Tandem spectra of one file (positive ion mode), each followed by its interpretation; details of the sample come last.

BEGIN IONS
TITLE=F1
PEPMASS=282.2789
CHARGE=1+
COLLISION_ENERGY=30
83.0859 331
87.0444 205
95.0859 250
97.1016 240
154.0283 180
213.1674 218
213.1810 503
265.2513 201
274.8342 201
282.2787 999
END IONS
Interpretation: The ion is C18H36NO+. tR 22.9 min.

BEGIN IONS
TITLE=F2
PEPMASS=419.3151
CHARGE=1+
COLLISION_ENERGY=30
53.9905 96
57.0705 330 C4H9+
71.0861 999 C5H11+
75.8906 88
85.1015 502 C6H13+
149.0232 797 C8H5O3+
302.7923 362
373.6716 91
END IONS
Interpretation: C26H43O4+; most likely C26H42O4 as [M+H]+. No structure assigned. Likely class: Benzene and substituted derivatives. tR 23.0 min.
Chance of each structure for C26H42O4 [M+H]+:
  Diisononyl phthalate, CC(C)CCCCCCOC(=O)c1ccccc1C(=O)OCCCCCCC(C)C, p=0.30
  Bis(3,5,5-trimethylhexyl) phthalate, CC(CCOC(=O)c1ccccc1C(=O)OCCC(C)CC(C)(C)C)CC(C)(C)C, p=0.05
  bis(2,4-dimethylheptyl) benzene-1,2-dicarboxylate, CCCC(C)CC(C)COC(=O)c1ccccc1C(=O)OCC(C)CC(C)CCC, p=0.03
  none of these, p=0.62

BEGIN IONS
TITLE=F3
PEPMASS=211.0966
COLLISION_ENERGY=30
63.9702 26
69.0136 26
71.0496 43 C4H7O+
89.0601 30
91.0546 99 C7H7+
105.0337 297 C7H5O+
123.0806 227 C8H11O+
128.0193 37
130.9353 29
141.0908 33
149.0595 999 C9H9O2+
151.0752 116 C9H11O2+
151.1118 31
153.0907 145 C9H13O2+
175.1485 32
191.2379 29
193.1225 54
193.1580 38
END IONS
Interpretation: [M+H]+ of C11H14O4; a weak lead is 2-(2-Hydroxyethoxy)ethyl benzoate, O=C(OCCOCCO)c1ccccc1 or something close to it. Likely class: Benzene and substituted derivatives. The spectrum may be mixed. tR 23.0 min.
Chance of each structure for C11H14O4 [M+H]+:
  2-(2-Hydroxyethoxy)ethyl benzoate, O=C(OCCOCCO)c1ccccc1, p=0.46
  none of these, p=0.54

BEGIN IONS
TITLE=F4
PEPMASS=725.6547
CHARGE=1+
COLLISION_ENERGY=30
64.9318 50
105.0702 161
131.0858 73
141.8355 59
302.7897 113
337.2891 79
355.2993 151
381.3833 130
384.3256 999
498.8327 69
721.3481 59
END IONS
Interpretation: No confident match or formula. tR 23.0 min.

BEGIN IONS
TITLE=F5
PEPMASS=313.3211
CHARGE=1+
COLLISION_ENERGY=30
53.0255 101
58.9988 100
91.0546 999 C7H7+
95.9332 127
109.1008 129 C8H13+
130.1060 92
142.1589 728 C9H20N+
149.0230 548
158.2045 110
172.1693 775 C10H22NO+
302.7834 444
302.8041 213
313.3204 688 precursor
END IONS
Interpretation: C19H41N2O+; most likely C19H40N2O as [M+H]+. No structure assigned. The spectrum may be mixed. tR 23.0 min.

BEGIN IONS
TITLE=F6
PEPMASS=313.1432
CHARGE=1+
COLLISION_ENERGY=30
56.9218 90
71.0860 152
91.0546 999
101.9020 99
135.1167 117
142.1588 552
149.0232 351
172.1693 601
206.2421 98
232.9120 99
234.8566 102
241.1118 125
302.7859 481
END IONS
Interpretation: The ion is C19H21O4+. A better scan would help confirm this. The spectrum may be mixed. tR 23.0 min.

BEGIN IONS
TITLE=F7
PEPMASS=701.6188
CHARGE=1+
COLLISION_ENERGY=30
105.0701 79 C8H9+
117.0700 47 C9H9+
122.0964 28
131.0855 67 C10H11+
143.0853 13
145.1010 36
173.1324 17
187.1479 24
201.1633 21
214.2705 17
215.1793 21
337.2878 12
353.2839 17
355.2988 136
367.2988 59
382.1336 12
384.3253 999
401.3519 211
END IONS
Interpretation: Best ion formula, uncertain: C44H81N2O4+. Likely class: Fatty Acyls. tR 23.0 min.
Chance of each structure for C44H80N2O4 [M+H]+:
  CCCCCCC(O)CCCCCCCCCCC(=O)NCc1cccc(CNC(=O)CCCCCCCCCCC(O)CCCCCC)c1, p=0.51
  none of these, p=0.49

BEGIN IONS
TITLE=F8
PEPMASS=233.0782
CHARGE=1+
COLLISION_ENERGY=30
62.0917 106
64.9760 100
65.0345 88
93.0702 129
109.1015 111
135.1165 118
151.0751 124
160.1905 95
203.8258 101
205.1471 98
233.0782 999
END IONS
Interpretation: The ion is C11H14NaO4+. This ion alone may not settle the call. tR 23.0 min.

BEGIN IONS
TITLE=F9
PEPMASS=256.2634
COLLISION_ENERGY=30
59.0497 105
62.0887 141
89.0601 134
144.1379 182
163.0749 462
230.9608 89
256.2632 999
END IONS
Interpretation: No annotation. The spectrum may be mixed. tR 23.0 min.

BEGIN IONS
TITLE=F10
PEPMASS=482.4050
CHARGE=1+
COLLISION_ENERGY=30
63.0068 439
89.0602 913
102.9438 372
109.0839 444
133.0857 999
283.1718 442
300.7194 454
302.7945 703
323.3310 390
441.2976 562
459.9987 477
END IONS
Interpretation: Best ion formula, uncertain: C25H56NO7+. This spectrum alone may not be enough to confirm it. Much of the strong signal is not assigned to this ion. tR 23.0 min.

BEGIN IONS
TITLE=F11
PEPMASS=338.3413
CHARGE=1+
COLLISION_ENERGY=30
57.0705 279 C4H9+
69.0705 445 C5H9+
71.0861 268 C5H11+
81.0703 485 C6H9+
83.0860 848 C6H11+
95.0859 405 C7H11+
97.1014 733 C7H13+
99.8616 268
121.1012 298 C9H13+
125.1324 295 C9H17+
135.1169 484 C10H15+
145.8849 257
253.8244 250
277.0426 289
283.1912 306
302.7908 999
303.3043 410
338.3417 858 precursor
END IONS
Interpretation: The ion is C22H44NO+. tR 23.0 min.

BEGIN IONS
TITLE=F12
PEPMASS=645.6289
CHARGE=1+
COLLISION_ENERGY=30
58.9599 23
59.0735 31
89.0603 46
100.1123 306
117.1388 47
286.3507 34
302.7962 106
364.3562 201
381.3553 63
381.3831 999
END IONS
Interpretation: The ion is C42H81N2O2+. tR 23.0 min.

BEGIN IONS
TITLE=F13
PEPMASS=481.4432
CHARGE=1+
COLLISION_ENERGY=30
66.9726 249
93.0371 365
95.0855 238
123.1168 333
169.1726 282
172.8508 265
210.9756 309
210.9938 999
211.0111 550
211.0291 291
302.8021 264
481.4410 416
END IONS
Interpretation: No confident match or formula. tR 23.0 min.

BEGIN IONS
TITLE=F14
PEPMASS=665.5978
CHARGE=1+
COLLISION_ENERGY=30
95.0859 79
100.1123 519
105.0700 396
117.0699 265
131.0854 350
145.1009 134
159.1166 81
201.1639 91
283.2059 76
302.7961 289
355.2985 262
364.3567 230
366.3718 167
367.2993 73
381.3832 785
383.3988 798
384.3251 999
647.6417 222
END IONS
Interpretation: Not annotated. tR 23.0 min.

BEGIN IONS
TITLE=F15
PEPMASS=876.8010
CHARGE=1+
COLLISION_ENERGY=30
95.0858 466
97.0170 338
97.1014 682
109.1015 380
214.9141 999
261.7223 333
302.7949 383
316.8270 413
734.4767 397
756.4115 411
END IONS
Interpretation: The ion is C55H106NO6+. A better scan would help confirm this. Much of the strong signal is not assigned to this ion. tR 23.0 min.

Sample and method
Instrument: Thermo Q Exactive HF-X Orbitrap
Method: data-dependent MS2, positive mode
Run type: pooled QC
Sample metadata: material: Hep3B Cells; chromatography: Reversed phase; Thermo Accucore C30 (150 x 2.1mm,2.6um)
Title: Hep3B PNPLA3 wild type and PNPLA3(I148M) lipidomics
